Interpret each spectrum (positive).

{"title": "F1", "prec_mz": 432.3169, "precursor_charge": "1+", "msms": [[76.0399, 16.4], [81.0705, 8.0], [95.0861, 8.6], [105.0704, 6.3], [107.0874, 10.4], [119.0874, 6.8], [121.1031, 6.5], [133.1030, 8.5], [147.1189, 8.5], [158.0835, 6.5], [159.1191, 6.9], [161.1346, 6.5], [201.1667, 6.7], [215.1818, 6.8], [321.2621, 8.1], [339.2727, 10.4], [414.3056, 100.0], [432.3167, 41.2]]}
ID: Small ions: 105.0704 C8H9+, 95.0861 C7H11+, 81.0705 C6H9+, 76.0399 C2H6NO2+. No formula scored well. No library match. Observed at 7.7 min.

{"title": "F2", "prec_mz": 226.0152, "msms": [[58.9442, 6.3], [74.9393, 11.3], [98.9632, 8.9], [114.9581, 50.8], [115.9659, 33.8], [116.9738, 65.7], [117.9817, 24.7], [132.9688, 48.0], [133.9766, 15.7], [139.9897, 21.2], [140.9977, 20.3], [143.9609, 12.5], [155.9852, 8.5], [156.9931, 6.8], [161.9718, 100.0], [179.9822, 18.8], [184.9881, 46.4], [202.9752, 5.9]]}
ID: Reads as inorganic or metal-containing ion. (p = 0.80). Observed at 13.5 min.

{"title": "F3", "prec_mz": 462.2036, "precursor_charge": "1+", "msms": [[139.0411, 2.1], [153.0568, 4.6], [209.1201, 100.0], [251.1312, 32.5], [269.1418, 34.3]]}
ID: Formula candidates: C21H33N3NaO5S+ (96% of fragment height). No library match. Observed at 6.8 min.

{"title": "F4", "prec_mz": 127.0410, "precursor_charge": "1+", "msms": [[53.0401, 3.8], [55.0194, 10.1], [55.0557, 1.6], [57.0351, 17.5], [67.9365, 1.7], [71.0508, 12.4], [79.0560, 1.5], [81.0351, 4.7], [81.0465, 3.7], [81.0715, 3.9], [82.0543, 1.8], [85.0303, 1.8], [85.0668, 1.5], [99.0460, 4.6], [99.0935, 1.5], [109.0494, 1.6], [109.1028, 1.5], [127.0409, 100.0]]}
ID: Neutral losses: CO to 99.0460, C2H2O to 85.0303, CH2O2 to 81.0351, C2H2O3 to 53.0401. No formula scored well. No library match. Observed at 7.7 min.

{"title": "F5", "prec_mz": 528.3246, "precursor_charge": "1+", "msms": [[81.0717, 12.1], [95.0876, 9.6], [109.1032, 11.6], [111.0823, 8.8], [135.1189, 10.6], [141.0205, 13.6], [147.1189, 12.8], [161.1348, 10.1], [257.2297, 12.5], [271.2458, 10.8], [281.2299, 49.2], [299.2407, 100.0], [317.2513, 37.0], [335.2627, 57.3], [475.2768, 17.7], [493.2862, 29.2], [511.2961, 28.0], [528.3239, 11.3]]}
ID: Formula candidates: C30H46N3O3S+ (46% of fragment height). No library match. Observed at 7.0 min.

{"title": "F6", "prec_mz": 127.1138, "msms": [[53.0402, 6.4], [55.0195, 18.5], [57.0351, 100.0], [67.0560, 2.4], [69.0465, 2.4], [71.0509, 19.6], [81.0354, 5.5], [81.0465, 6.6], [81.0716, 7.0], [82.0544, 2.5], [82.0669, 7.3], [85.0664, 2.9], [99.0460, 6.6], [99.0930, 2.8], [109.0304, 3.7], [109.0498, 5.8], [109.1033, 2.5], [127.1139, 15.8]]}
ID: Neutral losses: C4H8 to 71.0509. No formula scored well. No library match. Observed at 5.8 min.

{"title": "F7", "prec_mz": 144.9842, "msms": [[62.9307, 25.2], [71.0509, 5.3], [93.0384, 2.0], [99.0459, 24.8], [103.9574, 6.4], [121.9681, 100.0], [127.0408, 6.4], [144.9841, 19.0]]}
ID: Reads as inorganic or metal-containing ion. This scan alone may not settle the call. (p = 0.74). Observed at 12.5 min.

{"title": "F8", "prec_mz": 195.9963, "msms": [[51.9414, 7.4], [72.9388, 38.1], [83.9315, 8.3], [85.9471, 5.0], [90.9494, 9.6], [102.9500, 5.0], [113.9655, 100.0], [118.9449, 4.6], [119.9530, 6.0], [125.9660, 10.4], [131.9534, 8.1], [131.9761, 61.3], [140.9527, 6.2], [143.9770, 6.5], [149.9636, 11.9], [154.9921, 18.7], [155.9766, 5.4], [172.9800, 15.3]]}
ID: Reads as inorganic or metal-containing ion. (p = 0.80). Observed at 9.5 min.

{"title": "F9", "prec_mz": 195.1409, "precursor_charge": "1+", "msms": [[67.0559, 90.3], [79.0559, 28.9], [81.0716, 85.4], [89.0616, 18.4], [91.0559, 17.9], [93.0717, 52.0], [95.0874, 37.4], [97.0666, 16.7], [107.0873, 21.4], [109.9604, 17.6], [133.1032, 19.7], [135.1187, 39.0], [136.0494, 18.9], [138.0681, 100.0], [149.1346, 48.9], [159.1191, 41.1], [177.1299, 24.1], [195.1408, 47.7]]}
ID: Neutral losses: H2O to 177.1299, 2 H2O to 159.1191. No formula scored well. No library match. Observed at 6.5 min.

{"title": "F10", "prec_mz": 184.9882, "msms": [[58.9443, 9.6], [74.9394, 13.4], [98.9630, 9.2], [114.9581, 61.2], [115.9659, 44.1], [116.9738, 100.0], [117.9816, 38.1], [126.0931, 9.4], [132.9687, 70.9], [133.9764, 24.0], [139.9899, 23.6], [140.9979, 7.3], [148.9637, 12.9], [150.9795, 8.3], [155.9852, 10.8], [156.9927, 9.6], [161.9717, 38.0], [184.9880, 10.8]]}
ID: Reads as inorganic or metal-containing ion. (p = 0.80). Observed at 9.3 min.

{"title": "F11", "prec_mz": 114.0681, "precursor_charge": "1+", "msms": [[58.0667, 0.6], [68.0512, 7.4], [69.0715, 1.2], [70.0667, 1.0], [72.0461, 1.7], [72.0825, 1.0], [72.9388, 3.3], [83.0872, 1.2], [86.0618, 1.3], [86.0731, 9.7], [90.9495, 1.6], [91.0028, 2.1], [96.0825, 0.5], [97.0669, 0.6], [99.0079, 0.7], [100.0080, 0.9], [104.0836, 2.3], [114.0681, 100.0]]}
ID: Neutral losses: CO to 86.0731. No formula scored well. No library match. Observed at 6.2 min.

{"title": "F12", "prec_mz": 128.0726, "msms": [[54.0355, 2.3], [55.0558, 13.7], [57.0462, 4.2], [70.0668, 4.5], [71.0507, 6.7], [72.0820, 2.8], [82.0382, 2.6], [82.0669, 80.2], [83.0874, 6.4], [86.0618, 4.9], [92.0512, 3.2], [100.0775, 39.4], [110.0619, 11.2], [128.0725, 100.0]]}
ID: Neutral losses: H2O to 110.0619, CO to 100.0775, CH2O2 to 82.0669. No formula scored well. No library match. Observed at 6.2 min.

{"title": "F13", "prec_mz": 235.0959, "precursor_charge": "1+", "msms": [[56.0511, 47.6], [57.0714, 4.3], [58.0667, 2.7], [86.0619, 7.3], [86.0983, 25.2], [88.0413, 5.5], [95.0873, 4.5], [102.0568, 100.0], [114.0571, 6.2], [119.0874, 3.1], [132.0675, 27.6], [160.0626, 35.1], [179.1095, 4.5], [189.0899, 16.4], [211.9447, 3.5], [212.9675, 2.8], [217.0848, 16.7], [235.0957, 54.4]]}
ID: Neutral losses: CH2O2 to 189.0899. Small ions: 160.0626 C7H6N5+. No formula scored well. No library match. Observed at 6.8 min.

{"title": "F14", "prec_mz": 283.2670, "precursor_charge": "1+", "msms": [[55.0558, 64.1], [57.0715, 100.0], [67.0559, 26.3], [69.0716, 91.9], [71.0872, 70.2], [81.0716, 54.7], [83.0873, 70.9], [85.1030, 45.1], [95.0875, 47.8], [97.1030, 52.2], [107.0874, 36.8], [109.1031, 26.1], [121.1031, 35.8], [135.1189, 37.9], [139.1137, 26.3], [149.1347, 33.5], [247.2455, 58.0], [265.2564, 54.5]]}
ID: Neutral losses: H2O to 265.2564, 2 H2O to 247.2455. No formula scored well. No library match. Observed at 13.0 min.

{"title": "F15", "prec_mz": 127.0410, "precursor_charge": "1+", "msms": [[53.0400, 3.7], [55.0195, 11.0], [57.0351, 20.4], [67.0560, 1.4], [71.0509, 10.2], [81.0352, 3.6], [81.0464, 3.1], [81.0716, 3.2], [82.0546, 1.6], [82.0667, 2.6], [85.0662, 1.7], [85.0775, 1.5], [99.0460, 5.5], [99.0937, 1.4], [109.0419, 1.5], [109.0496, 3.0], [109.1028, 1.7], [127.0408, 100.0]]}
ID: Neutral losses: CO to 99.0460, CH2O2 to 81.0352, C2H2O3 to 53.0400. No formula scored well. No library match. Observed at 6.1 min.

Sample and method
Organism: Homo sapiens
Study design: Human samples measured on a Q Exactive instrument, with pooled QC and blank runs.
Method: Q Exactive
Study: data grenoble-08-06-2020-blabla
MassIVE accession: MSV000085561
